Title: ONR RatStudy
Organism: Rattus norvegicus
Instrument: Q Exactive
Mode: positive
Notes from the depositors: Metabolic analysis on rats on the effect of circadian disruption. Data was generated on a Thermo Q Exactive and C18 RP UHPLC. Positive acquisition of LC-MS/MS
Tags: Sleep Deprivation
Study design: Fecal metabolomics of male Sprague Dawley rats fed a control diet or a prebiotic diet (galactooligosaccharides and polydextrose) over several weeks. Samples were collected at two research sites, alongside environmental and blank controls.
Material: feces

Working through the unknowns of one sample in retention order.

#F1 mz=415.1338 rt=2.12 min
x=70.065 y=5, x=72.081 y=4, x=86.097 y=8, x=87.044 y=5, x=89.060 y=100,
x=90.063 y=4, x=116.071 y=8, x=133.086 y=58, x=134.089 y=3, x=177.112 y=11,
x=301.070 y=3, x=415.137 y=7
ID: Best ion formula, uncertain: C20H24NaO8+. This scan alone may not settle the call. (p = 0.73).
Peaks: 415.137 precursor | 177.112 C8H17O4+ | 133.086 C6H13O3+ | 89.060 C4H9O2+ | 87.044 C4H7O2+

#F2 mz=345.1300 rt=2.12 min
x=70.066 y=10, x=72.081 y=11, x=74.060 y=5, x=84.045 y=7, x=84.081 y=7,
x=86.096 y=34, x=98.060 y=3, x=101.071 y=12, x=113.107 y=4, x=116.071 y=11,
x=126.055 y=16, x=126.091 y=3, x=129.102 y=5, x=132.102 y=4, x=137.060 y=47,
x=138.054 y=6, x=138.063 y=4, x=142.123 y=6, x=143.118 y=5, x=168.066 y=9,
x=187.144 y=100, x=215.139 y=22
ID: By mass alone: 116.071 C5H10NO2+, 101.071 C4H9N2O+, 86.096 C5H12N+, 84.081 C5H10N+, 84.045 C4H6NO+, 74.060 C3H8NO+, 72.081 C4H10N+, 70.066 C4H8N+. Often a marker: 86.096 (leucine or isoleucine immonium); isomers are possible. Tentative formulas, best first: C14H21N2O8+ (100% of fragment height). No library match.

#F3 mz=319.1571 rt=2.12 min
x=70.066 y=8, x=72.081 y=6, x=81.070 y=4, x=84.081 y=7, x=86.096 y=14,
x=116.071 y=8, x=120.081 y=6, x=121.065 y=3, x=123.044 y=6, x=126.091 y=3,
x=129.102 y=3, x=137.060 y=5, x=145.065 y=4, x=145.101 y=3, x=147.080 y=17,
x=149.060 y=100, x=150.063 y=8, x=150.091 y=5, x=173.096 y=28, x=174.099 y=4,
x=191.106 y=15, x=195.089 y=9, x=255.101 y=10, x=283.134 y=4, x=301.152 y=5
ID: By mass alone: 120.081 C8H10N+, 116.071 C5H10NO2+, 86.096 C5H12N+, 84.081 C5H10N+, 72.081 C4H10N+, 70.066 C4H8N+. No formula scored well. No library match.

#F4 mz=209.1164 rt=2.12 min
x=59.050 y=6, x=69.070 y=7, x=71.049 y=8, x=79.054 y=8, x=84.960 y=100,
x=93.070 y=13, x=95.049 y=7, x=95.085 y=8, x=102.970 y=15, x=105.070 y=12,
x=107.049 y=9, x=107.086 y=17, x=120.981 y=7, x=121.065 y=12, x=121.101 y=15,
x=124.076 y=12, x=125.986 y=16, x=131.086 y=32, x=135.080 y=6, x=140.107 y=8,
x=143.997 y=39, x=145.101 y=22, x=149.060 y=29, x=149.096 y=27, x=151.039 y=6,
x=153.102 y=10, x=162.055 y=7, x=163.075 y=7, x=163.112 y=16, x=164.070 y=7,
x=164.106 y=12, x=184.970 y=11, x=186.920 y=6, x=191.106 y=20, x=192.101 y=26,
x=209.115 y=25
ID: Composition C12H17O3+; not identified further.

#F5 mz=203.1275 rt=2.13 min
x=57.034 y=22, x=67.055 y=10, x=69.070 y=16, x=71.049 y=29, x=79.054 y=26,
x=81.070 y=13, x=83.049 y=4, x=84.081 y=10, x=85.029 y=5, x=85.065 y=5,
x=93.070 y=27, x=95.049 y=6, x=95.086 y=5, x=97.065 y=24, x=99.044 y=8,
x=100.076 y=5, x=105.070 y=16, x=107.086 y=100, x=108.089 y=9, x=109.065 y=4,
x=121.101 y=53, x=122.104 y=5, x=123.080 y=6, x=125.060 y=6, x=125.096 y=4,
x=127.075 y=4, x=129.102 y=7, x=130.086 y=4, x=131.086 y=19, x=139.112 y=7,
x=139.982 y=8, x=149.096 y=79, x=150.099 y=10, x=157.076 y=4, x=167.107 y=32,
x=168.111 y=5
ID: Mass differences fit 2 H2O to 167.107, 3 H2O to 149.096. By mass alone: 84.081 C5H10N+, 81.070 C6H9+, 71.049 C4H7O+, 69.070 C5H9+, 67.055 C5H7+, 57.034 C3H5O+. No formula scored well. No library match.

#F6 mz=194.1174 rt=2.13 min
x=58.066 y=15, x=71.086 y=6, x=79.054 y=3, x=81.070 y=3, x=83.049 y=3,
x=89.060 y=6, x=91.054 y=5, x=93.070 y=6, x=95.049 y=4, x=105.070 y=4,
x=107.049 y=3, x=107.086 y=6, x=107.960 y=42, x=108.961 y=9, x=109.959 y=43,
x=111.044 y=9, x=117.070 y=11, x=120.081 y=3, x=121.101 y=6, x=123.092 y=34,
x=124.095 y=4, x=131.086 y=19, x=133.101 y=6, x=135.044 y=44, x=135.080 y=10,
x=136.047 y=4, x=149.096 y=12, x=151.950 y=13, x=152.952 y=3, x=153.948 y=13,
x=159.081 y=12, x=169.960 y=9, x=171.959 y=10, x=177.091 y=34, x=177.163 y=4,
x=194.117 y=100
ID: C11H16NO2+; most likely C11H15NO2 as [M+H]+. No structure assigned. (p = 0.84).
Peaks: 194.117 precursor | 177.091 C11H13O2+ | 159.081 C11H11O+ | 149.096 C10H13O+ | 135.080 C9H11O+ | 135.044 C8H7O2+ | 133.101 C10H13+ | 131.086 C10H11+ | 120.081 C8H10N+ | 117.070 C9H9+ | 111.044 C6H7O2+ | 107.086 C8H11+ | 107.049 C7H7O+ | 105.070 C8H9+ | 95.049 C6H7O+ | 93.070 C7H9+ | 91.054 C7H7+ | 83.049 C5H7O+ | 81.070 C6H9+ | 79.054 C6H7+ | 71.086 C5H11+ | 58.066 C3H8N+

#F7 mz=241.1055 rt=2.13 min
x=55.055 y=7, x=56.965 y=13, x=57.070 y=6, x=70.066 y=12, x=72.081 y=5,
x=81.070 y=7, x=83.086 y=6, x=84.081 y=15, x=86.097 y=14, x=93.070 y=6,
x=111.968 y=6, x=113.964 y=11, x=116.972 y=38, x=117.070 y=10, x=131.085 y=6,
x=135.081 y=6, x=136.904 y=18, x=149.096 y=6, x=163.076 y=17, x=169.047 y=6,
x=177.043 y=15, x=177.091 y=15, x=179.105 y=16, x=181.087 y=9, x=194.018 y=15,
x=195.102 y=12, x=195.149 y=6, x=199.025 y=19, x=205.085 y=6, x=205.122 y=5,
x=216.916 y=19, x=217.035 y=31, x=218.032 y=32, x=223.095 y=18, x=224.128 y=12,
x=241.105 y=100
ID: Mass differences fit H2O to 223.095, 2 H2O to 205.085, CH2O2 + H2O to 177.091. By mass alone: 149.096 C10H13O+, 135.081 C9H11O+, 131.085 C10H11+, 117.070 C9H9+, 93.070 C7H9+, 86.097 C5H12N+, 84.081 C5H10N+, 83.086 C6H11+, 81.070 C6H9+, 72.081 C4H10N+, 70.066 C4H8N+, 57.070 C4H9+, 55.055 C4H7+. Often a marker: 86.097 (leucine or isoleucine immonium), 84.081 (lysine or pipecolate immonium), 70.066 (proline immonium); isomers are possible. No formula scored well. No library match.

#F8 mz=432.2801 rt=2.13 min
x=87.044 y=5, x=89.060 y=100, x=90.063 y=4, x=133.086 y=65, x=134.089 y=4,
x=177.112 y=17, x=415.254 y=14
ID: Likely Nonaethylene glycol, OCCOCCOCCOCCOCCOCCOCCOCCOCCO (C18H38O10, [M+NH4]+). (p = 0.88).
Candidates for C18H38O10 [M+NH4]+, with the chance of each: Nonaethylene glycol, OCCOCCOCCOCCOCCOCCOCCOCCOCCO (88%) | something else (12%)
Peaks: 415.254 C18H39O10+ | 177.112 C8H17O4+ (*CCOCCOCCOCCO) | 133.086 C6H13O3+ (*CCOCCOCCO) | 89.060 C4H9O2+ (*CCOCCO) | 87.044 C4H7O2+

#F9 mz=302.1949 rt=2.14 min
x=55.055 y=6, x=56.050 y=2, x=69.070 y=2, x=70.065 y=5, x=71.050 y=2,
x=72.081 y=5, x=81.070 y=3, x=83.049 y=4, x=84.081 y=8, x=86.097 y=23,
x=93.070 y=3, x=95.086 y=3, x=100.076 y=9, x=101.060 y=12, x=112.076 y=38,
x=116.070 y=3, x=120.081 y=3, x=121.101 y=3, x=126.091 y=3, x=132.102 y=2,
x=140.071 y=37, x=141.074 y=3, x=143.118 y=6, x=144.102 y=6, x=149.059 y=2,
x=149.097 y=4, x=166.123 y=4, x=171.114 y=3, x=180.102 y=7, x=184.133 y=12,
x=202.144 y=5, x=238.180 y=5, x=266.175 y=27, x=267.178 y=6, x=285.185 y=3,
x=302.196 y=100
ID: C15H28NO5+; most likely C15H27NO5 as [M+H]+. No structure assigned. This scan alone may not settle the call. (p = 0.78).
Peaks: 302.196 precursor | 266.175 C15H24NO3+ | 238.180 C14H24NO2+ | 202.144 C10H20NO3+ | 184.133 C10H18NO2+ | 166.123 C10H16NO+ | 149.097 C10H13O+ | 149.059 C9H9O2+ | 144.102 C7H14NO2+ | 140.071 C7H10NO2+ | 132.102 C6H14NO2+ | 126.091 C7H12NO+ | 120.081 C8H10N+ | 116.070 C5H10NO2+ | 112.076 C6H10NO+ | 101.060 C5H9O2+ | 100.076 C5H10NO+ | 95.086 C7H11+ | 93.070 C7H9+ | 86.097 C5H12N+ | 84.081 C5H10N+ | 83.049 C5H7O+ | 81.070 C6H9+ | 72.081 C4H10N+ | 71.050 C4H7O+ | 70.065 C4H8N+ | 69.070 C5H9+ | 56.050 C3H6N+ | 55.055 C4H7+

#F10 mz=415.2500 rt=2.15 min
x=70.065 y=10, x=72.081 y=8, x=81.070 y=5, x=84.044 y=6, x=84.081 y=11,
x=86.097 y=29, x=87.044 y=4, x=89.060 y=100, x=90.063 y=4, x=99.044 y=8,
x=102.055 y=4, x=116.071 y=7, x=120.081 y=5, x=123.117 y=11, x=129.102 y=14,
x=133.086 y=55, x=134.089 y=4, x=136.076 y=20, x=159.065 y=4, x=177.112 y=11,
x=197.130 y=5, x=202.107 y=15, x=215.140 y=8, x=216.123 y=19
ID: By mass alone: 123.117 C9H15+, 120.081 C8H10N+, 116.071 C5H10NO2+, 89.060 C4H9O2+, 86.097 C5H12N+, 84.081 C5H10N+, 84.044 C4H6NO+, 72.081 C4H10N+, 70.065 C4H8N+. Often a marker: 89.060 (polyethylene glycol unit), 86.097 (leucine or isoleucine immonium); isomers are possible. No formula scored well. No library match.

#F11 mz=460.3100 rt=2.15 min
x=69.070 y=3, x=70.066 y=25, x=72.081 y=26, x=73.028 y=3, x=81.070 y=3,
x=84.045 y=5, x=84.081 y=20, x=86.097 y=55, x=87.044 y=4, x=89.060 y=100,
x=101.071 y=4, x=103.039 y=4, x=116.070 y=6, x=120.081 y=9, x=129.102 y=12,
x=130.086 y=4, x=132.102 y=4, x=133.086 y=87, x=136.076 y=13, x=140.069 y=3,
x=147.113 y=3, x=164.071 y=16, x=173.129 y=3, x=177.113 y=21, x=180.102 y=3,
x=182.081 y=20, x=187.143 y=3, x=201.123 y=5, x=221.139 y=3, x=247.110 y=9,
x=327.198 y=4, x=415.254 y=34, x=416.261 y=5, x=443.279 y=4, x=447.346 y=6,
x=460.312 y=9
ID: Best ion formula, uncertain: C20H46NO10+. This scan alone may not settle the call. (p = 0.83).
Peaks: 460.312 precursor | 415.254 C18H39O10+ | 182.081 C9H12NO3+ | 177.113 C8H17O4+ | 164.071 C9H10NO2+ | 133.086 C6H13O3+ | 103.039 C4H7O3+ | 89.060 C4H9O2+ | 87.044 C4H7O2+

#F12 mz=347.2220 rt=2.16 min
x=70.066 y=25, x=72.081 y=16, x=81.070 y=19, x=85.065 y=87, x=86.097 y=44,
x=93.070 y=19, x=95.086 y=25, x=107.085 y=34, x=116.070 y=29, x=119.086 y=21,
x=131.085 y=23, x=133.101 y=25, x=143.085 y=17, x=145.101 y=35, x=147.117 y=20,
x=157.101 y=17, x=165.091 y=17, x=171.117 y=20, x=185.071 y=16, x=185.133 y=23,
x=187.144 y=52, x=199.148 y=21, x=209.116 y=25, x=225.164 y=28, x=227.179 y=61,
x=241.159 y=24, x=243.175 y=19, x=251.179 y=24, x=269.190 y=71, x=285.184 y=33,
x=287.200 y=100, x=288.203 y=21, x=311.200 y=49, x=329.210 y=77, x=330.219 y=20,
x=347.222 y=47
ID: Mass differences fit H2O to 329.210, 2 H2O to 311.200, C2H4O2 to 287.200. By mass alone: 171.117 C13H15+, 157.101 C12H13+, 147.117 C11H15+, 145.101 C11H13+, 143.085 C11H11+, 133.101 C10H13+, 131.085 C10H11+, 119.086 C9H11+, 116.070 C5H10NO2+, 107.085 C8H11+, 95.086 C7H11+, 93.070 C7H9+, 86.097 C5H12N+, 81.070 C6H9+, 72.081 C4H10N+, 70.066 C4H8N+. Often a marker: 86.097 (leucine or isoleucine immonium), 70.066 (proline immonium); isomers are possible. No formula scored well. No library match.

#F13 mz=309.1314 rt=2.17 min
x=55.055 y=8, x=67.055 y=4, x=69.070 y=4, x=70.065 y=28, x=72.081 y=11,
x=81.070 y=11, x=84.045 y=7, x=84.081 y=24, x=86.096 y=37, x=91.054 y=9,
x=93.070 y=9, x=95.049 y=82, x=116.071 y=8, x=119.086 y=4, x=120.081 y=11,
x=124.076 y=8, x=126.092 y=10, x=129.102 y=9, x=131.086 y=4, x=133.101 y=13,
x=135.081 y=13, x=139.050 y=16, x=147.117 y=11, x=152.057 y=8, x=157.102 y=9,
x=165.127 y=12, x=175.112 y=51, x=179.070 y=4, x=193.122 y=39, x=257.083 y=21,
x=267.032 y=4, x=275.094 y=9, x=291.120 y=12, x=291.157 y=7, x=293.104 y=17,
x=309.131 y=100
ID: Mass differences fit H2O to 291.120. By mass alone: 157.102 C12H13+, 147.117 C11H15+, 139.050 C6H7N2O2+, 133.101 C10H13+, 126.092 C7H12NO+, 120.081 C8H10N+, 116.071 C5H10NO2+, 93.070 C7H9+, 91.054 C7H7+, 86.096 C5H12N+, 84.081 C5H10N+, 84.045 C4H6NO+, 81.070 C6H9+, 72.081 C4H10N+, 70.065 C4H8N+, 67.055 C5H7+, 55.055 C4H7+. Often a marker: 86.096 (leucine or isoleucine immonium), 84.081 (lysine or pipecolate immonium), 70.065 (proline immonium); isomers are possible. No formula scored well. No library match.

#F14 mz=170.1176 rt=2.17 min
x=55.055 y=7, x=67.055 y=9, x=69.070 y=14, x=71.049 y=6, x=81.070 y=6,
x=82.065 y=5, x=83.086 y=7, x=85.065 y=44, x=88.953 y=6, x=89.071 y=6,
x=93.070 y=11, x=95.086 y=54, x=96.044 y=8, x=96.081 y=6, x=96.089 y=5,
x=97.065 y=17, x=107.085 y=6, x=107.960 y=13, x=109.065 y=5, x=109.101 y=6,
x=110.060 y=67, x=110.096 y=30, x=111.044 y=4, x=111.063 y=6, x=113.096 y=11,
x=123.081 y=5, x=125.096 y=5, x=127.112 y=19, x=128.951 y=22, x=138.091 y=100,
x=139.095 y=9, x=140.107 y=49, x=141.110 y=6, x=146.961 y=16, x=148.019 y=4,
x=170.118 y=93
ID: C9H16NO2+; most likely C9H15NO2 as [M+H]+. No structure assigned. (p = 0.83).
Peaks: 170.118 precursor | 140.107 C8H14NO+ | 138.091 C8H12NO+ | 127.112 C8H15O+ | 125.096 C8H13O+ | 123.081 C8H11O+ | 113.096 C7H13O+ | 111.044 C6H7O2+ | 110.096 C7H12N+ | 110.060 C6H8NO+ | 109.101 C8H13+ | 109.065 C7H9O+ | 107.085 C8H11+ | 97.065 C6H9O+ | 96.081 C6H10N+ | 96.044 C5H6NO+ | 95.086 C7H11+ | 93.070 C7H9+ | 85.065 C5H9O+ | 83.086 C6H11+ | 82.065 C5H8N+ | 81.070 C6H9+ | 71.049 C4H7O+ | 69.070 C5H9+ | 67.055 C5H7+ | 55.055 C4H7+

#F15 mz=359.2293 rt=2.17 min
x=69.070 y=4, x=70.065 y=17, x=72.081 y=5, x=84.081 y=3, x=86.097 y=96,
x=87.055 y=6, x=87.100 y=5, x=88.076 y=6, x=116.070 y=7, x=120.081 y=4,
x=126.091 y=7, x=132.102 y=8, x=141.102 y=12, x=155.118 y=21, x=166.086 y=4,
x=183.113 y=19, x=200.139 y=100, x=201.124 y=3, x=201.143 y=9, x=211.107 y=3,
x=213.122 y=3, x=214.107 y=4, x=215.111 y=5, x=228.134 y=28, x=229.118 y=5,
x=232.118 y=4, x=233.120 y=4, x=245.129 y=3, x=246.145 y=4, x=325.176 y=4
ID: [M+H]+ of C16H30N4O5; a weak lead is Asn-Leu-Ile, CCC(C)C(NC(=O)C(CC(C)C)NC(=O)C(N)CC(N)=O)C(=O)O or something close to it. Likely class: Polypeptides. (p = 0.52).
Peaks: 229.118 C10H17N2O4+ | 228.134 C10H18N3O3+ | 214.107 C10H16NO4+ | 200.139 C9H18N3O2+ | 183.113 C9H15N2O2+ | 155.118 C8H15N2O+ | 141.102 C7H13N2O+ | 132.102 C6H14NO2+ | 126.091 C7H12NO+ | 120.081 C8H10N+ | 116.070 C5H10NO2+ | 88.076 C4H10NO+ | 87.055 C3H7N2O+ | 86.097 C5H12N+ | 72.081 C4H10N+ | 70.065 C4H8N+

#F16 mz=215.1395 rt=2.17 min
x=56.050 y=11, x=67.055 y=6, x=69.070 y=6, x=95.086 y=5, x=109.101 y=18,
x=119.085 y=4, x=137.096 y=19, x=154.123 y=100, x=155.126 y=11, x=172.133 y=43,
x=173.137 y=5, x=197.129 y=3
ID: Likely Dethiobiotin, CC1NC(=O)NC1CCCCCC(=O)O (C10H18N2O3, [M+H]+). (p = 0.78).
Candidates for C10H18N2O3 [M+H]+, with the chance of each: Dethiobiotin, CC1NC(=O)NC1CCCCCC(=O)O (78%) | something else (22%)
Peaks: 172.133 C9H18NO2+ | 154.123 C9H16NO+ | 137.096 C9H13O+ | 119.085 C9H11+ | 109.101 C8H13+ | 95.086 C7H11+ | 69.070 C5H9+ | 67.055 C5H7+ | 56.050 C3H6N+
